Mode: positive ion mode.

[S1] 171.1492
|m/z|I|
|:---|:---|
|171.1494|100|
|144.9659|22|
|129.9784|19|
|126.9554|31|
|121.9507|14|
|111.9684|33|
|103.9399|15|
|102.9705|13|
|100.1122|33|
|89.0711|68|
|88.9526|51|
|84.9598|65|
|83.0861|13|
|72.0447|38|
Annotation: C9H19N2O+; most likely C9H18N2O as [M+H]+. No structure assigned. Much of the strong signal is not assigned to this ion. Elutes at 0.3 min.

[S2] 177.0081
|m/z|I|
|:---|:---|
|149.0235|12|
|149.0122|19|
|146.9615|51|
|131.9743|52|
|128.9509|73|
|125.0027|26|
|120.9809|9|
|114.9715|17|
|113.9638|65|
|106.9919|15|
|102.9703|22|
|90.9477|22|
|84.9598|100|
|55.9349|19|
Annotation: Reads as inorganic or metal-containing ion. Elutes at 0.3 min.

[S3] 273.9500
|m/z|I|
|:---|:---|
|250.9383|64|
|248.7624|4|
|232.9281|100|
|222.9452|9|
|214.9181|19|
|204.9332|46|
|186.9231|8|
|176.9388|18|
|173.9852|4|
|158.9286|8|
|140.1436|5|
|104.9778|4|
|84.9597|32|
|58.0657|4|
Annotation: Reads as inorganic or metal-containing ion. Elutes at 0.3 min.

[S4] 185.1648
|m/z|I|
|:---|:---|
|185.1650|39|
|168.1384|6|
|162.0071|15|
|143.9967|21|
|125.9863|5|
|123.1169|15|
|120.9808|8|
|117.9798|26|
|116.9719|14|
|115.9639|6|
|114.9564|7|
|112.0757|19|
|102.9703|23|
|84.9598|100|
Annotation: The ion is C10H21N2O+. This scan alone may not settle the call. Much of the strong signal is not assigned to this ion. Elutes at 0.3 min.

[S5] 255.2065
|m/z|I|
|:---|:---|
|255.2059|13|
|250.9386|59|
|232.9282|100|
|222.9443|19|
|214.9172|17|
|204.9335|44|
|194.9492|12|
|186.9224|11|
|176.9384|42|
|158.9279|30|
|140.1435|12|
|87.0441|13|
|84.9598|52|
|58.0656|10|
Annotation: Tentative composition C14H27N2O2+. This scan alone may not settle the call. Much of the strong signal is not assigned to this ion. Elutes at 0.3 min.

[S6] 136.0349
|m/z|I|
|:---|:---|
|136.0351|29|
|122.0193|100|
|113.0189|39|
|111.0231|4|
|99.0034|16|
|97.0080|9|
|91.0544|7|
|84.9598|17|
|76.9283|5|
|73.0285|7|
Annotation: By mass alone: 91.0544 C7H7+, 73.0285 C3H5O2+. Elutes at 0.3 min.

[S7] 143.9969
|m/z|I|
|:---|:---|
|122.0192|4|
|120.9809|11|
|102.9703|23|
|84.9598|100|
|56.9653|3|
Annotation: Reads as inorganic or metal-containing ion. Elutes at 0.3 min.

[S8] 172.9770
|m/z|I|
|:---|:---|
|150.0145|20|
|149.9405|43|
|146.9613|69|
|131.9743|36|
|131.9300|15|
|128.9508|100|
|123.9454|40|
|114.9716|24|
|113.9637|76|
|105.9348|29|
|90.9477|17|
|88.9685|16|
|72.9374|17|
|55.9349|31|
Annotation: Reads as inorganic or metal-containing ion. Elutes at 0.3 min.

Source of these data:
Instrument: Q Exactive
Method: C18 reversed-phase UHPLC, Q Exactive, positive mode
Run type: blank
Data set: EMP 500 Metabolomics
